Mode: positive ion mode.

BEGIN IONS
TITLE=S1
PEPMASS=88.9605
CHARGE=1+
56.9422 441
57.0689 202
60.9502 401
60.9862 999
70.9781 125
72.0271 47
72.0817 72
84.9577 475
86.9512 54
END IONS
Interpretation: Likely inorganic or metal-containing ion. (p = 0.80). Eluted at 6.0 min.

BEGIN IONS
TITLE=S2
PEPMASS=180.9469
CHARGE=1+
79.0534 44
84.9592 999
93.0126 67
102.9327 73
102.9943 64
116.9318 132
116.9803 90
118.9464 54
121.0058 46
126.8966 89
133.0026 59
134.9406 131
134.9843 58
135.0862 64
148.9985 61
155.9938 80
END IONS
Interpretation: Likely inorganic or metal-containing ion. (p = 0.80). Eluted at 6.0 min.

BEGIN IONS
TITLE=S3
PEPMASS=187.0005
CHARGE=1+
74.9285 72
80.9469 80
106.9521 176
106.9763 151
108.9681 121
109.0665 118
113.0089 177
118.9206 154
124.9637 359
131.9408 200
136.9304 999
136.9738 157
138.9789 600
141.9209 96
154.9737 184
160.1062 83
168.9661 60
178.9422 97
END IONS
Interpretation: Likely inorganic or metal-containing ion. This scan alone may not settle the call. (p = 0.78). Eluted at 6.1 min.

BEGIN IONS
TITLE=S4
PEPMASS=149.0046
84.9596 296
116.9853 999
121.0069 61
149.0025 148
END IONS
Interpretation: Likely inorganic or metal-containing ion. (p = 0.80). Eluted at 6.1 min.

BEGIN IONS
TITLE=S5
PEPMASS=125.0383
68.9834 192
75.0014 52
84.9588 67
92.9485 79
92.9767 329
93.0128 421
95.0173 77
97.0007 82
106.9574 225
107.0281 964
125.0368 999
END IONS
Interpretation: Probably not a sample metabolite as such: aluminium adduct ion, AlC2H10O4+. (p = 0.79). Eluted at 6.1 min.

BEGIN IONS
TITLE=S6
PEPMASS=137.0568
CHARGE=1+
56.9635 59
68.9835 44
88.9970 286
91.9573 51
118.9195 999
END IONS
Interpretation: Composition C6H10NaO2+; not identified further. This ion alone may not settle the call. Much of the strong signal is not assigned to this ion. Eluted at 6.1 min.

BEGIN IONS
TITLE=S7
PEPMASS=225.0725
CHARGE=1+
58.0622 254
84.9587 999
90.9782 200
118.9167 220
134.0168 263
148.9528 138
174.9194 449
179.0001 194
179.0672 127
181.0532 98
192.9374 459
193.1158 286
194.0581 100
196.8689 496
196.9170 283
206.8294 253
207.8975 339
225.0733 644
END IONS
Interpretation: Best ion formula, uncertain: C9H14NaO5+. The call may need more than this one scan. Much of the strong signal is not assigned to this ion. Eluted at 6.1 min.

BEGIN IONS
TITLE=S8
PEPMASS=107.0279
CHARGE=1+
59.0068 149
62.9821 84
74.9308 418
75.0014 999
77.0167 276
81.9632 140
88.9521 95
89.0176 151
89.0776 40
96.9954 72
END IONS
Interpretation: Losses from the precursor: H2O to 89.0176, CH2O to 77.0167, CH4O to 75.0014. Eluted at 6.1 min.

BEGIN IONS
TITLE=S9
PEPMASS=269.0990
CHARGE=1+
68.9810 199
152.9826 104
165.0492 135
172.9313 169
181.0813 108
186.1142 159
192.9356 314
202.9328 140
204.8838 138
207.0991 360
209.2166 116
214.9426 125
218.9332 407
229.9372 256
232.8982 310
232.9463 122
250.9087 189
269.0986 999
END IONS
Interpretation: Best ion formula, uncertain: C11H18NaO6+. The call may need more than this one scan. Much of the strong signal is not assigned to this ion. Eluted at 6.1 min.

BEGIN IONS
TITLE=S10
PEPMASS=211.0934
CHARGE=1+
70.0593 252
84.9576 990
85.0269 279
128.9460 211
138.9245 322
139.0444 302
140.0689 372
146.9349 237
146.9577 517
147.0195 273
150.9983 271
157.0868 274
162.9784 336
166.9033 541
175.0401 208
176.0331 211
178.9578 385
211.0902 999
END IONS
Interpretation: No annotation. Eluted at 6.1 min.

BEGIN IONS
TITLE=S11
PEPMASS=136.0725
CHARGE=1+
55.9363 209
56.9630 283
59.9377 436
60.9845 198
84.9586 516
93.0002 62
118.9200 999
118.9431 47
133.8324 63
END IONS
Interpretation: Composition C6H11NNaO+; not identified further. This ion alone may not settle the call. Much of the strong signal is not assigned to this ion. Eluted at 6.1 min.

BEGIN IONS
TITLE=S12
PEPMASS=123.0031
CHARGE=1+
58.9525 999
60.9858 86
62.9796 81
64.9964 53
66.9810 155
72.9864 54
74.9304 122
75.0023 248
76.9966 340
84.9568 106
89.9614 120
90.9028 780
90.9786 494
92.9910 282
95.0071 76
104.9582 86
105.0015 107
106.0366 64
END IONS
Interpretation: Likely inorganic or metal-containing ion. This scan alone may not settle the call. (p = 0.71). Eluted at 6.2 min.

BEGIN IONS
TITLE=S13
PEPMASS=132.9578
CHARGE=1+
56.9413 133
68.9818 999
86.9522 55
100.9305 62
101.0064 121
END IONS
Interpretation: Likely inorganic or metal-containing ion. (p = 0.80). Eluted at 6.2 min.

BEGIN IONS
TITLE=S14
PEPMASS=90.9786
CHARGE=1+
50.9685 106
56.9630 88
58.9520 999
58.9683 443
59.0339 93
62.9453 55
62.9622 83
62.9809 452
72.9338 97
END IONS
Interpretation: Likely inorganic or metal-containing ion. (p = 0.80). Eluted at 6.3 min.

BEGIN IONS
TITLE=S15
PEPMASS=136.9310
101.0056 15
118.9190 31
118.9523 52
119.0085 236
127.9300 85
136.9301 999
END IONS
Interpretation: Likely inorganic or metal-containing ion. This scan alone may not settle the call. (p = 0.71). Eluted at 6.3 min.

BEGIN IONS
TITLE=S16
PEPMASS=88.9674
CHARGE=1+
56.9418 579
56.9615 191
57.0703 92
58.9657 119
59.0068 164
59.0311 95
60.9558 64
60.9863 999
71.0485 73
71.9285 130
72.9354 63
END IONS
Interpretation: Likely inorganic or metal-containing ion. (p = 0.80). Eluted at 6.3 min.

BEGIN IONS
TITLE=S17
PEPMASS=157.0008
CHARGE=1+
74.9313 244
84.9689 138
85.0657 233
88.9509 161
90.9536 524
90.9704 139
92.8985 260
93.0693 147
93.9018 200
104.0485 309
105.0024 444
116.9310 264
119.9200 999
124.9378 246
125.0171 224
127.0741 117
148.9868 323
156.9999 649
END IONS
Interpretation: Unknown. Eluted at 6.3 min.

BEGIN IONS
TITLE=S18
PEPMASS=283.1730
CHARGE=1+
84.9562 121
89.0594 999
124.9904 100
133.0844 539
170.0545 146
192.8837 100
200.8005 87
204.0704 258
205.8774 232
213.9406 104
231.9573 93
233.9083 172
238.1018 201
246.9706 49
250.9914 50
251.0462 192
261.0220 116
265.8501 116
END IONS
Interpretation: Tentatively Hexaethylene glycol, OCCOCCOCCOCCOCCOCCO or a related isomer (C12H26O7, [M+H]+). Eluted at 6.3 min.

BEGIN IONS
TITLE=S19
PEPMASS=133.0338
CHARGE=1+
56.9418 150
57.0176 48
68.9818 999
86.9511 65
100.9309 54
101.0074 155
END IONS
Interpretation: Probably not a sample metabolite as such: magnesium adduct ion, MgC3H9O4+. (p = 0.74). Eluted at 6.3 min.

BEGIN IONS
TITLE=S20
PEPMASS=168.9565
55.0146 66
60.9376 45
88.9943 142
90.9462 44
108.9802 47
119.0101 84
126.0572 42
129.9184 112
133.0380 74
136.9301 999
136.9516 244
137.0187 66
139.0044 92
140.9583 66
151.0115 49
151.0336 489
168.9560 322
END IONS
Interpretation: Likely inorganic or metal-containing ion. This scan alone may not settle the call. (p = 0.78). Eluted at 6.4 min.

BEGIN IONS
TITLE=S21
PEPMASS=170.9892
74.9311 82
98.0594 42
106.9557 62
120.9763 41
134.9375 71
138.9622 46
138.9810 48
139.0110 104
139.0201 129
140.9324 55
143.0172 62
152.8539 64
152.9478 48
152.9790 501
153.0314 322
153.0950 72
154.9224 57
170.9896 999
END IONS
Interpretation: Best ion formula, uncertain: C4H4NaO6+. Eluted at 6.4 min.

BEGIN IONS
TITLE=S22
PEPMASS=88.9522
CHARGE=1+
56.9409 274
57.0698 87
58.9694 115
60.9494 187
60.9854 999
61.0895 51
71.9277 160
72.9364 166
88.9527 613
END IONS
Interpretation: Likely inorganic or metal-containing ion. (p = 0.80). Eluted at 6.4 min.

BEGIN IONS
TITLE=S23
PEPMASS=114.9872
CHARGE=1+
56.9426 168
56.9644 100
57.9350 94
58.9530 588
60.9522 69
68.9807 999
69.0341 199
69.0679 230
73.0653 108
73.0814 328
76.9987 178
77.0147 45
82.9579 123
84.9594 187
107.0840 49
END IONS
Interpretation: Likely inorganic or metal-containing ion. (p = 0.80). Eluted at 6.4 min.

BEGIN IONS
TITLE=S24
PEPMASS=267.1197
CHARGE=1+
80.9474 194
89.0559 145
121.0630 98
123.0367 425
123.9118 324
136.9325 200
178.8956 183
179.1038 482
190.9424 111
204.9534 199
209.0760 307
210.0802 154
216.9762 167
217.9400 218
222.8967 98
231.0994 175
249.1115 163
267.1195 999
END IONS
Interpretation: Losses from the precursor: 2 H2O to 231.0994, C6H10O4 to 121.0630. Eluted at 6.4 min.

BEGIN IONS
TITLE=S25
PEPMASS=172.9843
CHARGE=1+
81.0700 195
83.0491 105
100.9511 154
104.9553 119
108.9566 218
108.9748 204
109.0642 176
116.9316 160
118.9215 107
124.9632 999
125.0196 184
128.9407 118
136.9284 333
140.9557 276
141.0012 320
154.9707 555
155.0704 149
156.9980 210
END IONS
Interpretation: Likely inorganic or metal-containing ion. This scan alone may not settle the call. (p = 0.78). Eluted at 6.4 min.

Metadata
Sample origin: Mus musculus
Instrument: 6545 Q-TOF LC/MS
Study design: Bronchoalveolar lavage fluid from mice with or without induced acute respiratory distress syndrome (ARDS) was profiled by untargeted metabolomics. ARDS mice were treated with engineered extracellular vesicles carrying IL10 or IL4, compared with LPS-only and sham groups and healthy controls.
Extract: chloroform-methanol-water (1:3:1)
Material: bronchoalveolar lavage fluid
Health: ARDS model
Treatment: sham (no EV treatment)
Latitude and longitude as deposited: 40.00 N, 83.02 W
Data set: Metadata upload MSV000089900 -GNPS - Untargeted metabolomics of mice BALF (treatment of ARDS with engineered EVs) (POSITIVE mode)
Tags: BALF, Mouse, ARDS, Extracellular vesicles
Accession: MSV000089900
